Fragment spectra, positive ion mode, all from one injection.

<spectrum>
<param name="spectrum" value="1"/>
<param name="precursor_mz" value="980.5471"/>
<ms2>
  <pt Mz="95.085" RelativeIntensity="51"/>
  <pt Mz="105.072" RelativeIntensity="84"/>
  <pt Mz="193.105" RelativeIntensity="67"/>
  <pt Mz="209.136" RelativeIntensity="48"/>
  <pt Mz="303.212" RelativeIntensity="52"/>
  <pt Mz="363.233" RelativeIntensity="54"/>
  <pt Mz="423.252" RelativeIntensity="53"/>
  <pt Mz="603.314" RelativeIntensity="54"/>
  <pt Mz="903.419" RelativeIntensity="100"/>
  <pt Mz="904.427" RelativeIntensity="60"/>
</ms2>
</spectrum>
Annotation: Best ion formula, uncertain: C51H82NO17+. A better scan would help confirm this. Retention time: 5.9 min.
Fragment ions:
- 209.136 = C9H21O5+
- 193.105 = C8H17O5+
- 95.085 = C7H11+
Structure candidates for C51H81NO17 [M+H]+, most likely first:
- CCCCOC(=O)C1C(O)CC2(O)CC(O)CC(O)C(O)CCC(O)CC(O)CC(=O)OC(C)C(C)C(O)C(C)C=CC=CC=CC=CC=CC=CC=CC(OC3OC(C)C(O)C(N)C3O)CC1O2 0.24
- CCCCOC(=O)C1C(O)CC2OC1CC(OC1OC(C)C(O)C(N)C1O)C=CC=CC=CC=CC=CC=CC=CC(C)C(O)C(C)C(C)OC(=O)CC(O)CC(O)CCC(O)C(O)CC(O)C2O 0.06
- something else 0.70

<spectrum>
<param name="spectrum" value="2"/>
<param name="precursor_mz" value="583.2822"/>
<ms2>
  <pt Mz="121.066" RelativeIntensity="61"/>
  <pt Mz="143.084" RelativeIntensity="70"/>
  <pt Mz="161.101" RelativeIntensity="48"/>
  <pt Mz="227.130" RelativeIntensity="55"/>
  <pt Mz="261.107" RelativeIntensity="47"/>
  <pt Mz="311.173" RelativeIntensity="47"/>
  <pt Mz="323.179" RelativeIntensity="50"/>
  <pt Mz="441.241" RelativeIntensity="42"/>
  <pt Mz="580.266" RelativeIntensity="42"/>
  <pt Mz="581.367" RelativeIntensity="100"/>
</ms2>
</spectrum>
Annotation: Best ion formula, uncertain: C38H40NaO4+. This ion alone may not settle the call. Retention time: 4.5 min.

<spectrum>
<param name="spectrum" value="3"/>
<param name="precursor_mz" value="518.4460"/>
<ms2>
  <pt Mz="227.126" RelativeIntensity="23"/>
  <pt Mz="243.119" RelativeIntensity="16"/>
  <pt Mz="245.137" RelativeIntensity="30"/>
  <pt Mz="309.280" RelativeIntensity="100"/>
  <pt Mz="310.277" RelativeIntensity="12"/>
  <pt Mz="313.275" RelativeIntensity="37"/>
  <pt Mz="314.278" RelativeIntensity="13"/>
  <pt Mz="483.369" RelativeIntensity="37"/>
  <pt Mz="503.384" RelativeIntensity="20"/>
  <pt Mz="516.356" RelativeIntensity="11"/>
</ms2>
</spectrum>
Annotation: Best ion formula, uncertain: C29H60NO6+. A better scan would help confirm this. Much of the strong signal is not assigned to this ion. Retention time: 7.8 min.

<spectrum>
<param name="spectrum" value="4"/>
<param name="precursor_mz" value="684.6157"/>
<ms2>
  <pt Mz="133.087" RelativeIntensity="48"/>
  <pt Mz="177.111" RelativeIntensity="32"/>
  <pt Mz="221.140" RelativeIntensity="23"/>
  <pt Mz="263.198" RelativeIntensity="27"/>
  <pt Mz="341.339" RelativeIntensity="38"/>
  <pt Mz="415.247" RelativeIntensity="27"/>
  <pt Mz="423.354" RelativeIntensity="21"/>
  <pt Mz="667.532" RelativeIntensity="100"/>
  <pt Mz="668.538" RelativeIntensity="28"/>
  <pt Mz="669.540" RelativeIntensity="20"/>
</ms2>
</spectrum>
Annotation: Best ion formula, uncertain: C41H82NO6+. Retention time: 8.5 min.

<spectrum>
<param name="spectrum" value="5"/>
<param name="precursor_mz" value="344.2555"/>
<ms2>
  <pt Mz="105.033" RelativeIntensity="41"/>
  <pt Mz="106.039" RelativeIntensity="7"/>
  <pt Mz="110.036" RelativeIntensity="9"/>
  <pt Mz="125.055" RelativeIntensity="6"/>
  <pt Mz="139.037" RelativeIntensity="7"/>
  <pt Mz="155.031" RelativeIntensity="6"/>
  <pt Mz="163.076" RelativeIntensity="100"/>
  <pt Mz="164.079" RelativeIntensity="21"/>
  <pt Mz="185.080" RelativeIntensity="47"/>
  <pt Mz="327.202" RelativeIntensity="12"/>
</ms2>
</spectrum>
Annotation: Best ion formula, uncertain: C22H34NO2+. A better scan would help confirm this. Retention time: 2.1 min.
Fragment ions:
- 163.076 = C10H11O2+ (loss of C12H23N)
- 105.033 = C7H5O+

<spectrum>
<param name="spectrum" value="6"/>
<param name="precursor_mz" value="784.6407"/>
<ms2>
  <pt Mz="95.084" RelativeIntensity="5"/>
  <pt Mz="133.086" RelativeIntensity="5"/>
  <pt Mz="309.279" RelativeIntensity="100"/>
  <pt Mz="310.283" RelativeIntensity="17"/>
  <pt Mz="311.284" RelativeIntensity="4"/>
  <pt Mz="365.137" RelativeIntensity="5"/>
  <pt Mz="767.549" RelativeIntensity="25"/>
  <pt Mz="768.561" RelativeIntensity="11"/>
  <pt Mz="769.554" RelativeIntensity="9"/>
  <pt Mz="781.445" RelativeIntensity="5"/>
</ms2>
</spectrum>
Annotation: Best ion formula, uncertain: C49H86NO6+. Retention time: 7.7 min.
Fragment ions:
- 309.279 = C20H37O2+
- 95.084 = C7H11+

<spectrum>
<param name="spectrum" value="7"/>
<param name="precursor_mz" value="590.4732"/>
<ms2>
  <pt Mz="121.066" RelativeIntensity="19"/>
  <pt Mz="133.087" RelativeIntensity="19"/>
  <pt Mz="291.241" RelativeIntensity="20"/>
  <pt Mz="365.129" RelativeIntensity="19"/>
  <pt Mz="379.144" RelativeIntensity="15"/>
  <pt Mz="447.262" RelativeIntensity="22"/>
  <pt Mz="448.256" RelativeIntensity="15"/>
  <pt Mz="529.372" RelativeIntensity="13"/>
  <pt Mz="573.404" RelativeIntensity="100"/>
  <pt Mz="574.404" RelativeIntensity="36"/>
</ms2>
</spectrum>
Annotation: Best ion formula, uncertain: C34H65NNaO5+. The call may need more than this one scan. Retention time: 6.4 min.

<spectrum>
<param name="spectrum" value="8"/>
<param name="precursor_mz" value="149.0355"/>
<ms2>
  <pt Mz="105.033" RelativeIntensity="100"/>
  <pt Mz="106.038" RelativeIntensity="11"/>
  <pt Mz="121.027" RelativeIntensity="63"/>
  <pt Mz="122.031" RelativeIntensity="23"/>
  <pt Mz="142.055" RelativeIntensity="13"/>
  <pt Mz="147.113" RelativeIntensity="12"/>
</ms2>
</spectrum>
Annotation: Composition C7H5N2O2+; not identified further. A better scan would help confirm this. Retention time: 6.3 min.

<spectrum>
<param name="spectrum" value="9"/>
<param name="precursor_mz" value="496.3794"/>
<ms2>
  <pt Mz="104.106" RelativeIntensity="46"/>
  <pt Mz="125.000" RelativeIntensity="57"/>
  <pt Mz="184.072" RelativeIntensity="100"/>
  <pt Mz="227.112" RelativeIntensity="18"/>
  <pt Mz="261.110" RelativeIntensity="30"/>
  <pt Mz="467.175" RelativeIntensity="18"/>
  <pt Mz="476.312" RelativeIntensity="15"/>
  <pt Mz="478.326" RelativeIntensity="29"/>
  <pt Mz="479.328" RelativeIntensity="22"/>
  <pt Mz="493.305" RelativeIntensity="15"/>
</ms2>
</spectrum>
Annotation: Best ion formula, uncertain: C25H55NO6P+. Retention time: 5.9 min.

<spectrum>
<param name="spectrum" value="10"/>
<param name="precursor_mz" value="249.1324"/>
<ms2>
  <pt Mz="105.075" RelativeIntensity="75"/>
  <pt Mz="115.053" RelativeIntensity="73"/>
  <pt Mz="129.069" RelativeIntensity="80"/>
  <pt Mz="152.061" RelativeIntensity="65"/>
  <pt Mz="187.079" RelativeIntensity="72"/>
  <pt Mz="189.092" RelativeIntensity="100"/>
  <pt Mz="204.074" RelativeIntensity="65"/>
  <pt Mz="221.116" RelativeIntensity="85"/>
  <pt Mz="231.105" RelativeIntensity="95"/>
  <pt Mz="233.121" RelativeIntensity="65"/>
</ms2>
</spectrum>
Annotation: Composition C11H21O6+; not identified further. A better scan would help confirm this. Retention time: 2.6 min.

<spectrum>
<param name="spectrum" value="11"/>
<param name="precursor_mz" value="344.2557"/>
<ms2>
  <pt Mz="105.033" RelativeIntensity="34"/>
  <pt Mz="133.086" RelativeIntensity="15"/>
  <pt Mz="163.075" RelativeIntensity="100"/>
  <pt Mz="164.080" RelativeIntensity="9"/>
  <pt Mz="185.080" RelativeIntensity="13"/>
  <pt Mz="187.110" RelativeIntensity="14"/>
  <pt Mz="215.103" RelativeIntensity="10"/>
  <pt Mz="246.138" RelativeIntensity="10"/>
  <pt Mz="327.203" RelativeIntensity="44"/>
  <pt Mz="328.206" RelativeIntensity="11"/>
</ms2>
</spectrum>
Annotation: Best ion formula, uncertain: C22H34NO2+. A better scan would help confirm this. Retention time: 2.3 min.
Fragment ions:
- 215.103 = C14H15O2+ (loss of C8H19N)
- 187.110 = C13H15O+ (loss of C9H19NO)
- 163.075 = C10H11O2+ (loss of C12H23N)
- 105.033 = C7H5O+

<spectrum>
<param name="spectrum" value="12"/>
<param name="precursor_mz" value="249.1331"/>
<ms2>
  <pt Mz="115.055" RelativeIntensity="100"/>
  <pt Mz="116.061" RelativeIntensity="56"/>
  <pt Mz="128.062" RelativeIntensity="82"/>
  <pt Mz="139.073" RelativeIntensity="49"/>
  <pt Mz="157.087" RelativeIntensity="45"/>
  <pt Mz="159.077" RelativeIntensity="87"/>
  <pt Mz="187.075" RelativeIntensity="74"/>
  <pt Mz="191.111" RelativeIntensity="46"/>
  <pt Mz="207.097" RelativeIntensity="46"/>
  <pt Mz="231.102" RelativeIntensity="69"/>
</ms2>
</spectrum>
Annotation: Composition C11H21O6+; not identified further. A better scan would help confirm this. Retention time: 2.6 min.

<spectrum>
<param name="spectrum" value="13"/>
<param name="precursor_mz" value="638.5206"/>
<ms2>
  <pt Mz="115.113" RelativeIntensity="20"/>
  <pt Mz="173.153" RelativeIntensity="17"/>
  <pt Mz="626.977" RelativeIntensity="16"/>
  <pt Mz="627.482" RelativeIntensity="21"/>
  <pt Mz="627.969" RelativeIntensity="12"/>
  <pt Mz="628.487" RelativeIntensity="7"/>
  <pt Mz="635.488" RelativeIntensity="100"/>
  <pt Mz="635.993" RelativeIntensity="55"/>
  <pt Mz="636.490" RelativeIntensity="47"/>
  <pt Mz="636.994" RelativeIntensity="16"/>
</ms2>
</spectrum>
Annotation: Best ion formula, uncertain: C34H72NO9+. A better scan would help confirm this. Much of the strong signal is not assigned to this ion. Retention time: 9.1 min.

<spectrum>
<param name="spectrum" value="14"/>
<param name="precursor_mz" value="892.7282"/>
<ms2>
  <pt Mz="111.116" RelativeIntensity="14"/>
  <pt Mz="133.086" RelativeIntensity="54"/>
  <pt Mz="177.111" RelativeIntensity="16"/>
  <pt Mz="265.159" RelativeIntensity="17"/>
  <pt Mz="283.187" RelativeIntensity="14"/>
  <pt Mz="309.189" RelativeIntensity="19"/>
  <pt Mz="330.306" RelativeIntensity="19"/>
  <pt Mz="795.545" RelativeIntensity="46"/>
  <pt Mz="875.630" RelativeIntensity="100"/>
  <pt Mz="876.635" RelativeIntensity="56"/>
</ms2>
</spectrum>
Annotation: Best ion formula, uncertain: C57H98NO6+. A better scan would help confirm this. Retention time: 7.2 min.

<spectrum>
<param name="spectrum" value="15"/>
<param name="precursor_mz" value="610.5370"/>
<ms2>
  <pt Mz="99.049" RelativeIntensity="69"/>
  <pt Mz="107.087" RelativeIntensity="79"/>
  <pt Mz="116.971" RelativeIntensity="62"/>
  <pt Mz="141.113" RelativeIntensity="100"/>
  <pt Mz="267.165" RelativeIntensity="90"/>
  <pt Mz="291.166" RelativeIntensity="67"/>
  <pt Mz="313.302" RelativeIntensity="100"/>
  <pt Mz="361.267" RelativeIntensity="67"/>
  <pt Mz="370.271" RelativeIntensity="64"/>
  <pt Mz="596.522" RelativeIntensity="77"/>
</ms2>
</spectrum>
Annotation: Best ion formula, uncertain: C37H72NO5+. Retention time: 8.4 min.

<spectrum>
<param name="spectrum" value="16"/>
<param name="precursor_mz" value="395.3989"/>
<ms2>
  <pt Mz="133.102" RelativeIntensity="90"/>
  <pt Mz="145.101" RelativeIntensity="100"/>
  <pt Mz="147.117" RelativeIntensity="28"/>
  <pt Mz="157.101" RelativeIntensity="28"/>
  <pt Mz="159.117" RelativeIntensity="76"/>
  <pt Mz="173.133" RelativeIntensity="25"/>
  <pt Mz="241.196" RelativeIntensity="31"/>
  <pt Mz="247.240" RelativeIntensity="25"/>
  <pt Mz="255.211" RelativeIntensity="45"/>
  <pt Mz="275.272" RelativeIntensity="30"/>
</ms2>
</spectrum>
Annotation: Best ion formula, uncertain: C25H51N2O+. Retention time: 8.5 min.

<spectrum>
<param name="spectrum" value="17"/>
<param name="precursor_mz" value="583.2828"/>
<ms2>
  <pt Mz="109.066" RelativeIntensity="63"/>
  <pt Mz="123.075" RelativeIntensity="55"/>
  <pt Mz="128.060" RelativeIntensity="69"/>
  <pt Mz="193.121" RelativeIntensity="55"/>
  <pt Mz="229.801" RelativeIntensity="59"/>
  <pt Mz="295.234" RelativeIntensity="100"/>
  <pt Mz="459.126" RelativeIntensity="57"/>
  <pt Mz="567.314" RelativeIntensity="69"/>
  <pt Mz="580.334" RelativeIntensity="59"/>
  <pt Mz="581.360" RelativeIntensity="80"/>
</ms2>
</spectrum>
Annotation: Best ion formula, uncertain: C38H40NaO4+. This ion alone may not settle the call. Retention time: 4.5 min.

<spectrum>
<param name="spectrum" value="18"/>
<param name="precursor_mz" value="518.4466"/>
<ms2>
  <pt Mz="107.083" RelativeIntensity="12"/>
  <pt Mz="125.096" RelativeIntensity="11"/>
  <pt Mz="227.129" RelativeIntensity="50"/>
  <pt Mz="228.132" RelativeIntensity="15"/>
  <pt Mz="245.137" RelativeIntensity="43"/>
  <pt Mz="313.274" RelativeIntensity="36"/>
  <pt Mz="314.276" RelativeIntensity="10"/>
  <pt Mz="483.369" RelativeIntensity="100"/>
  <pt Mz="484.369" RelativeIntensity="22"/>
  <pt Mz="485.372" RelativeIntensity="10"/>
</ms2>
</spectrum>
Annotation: Best ion formula, uncertain: C29H60NO6+. Much of the strong signal is not assigned to this ion. Retention time: 7.9 min.

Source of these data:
Species: Homo sapiens
MS platform: maXis
Sample metadata: material: skin swab
Title: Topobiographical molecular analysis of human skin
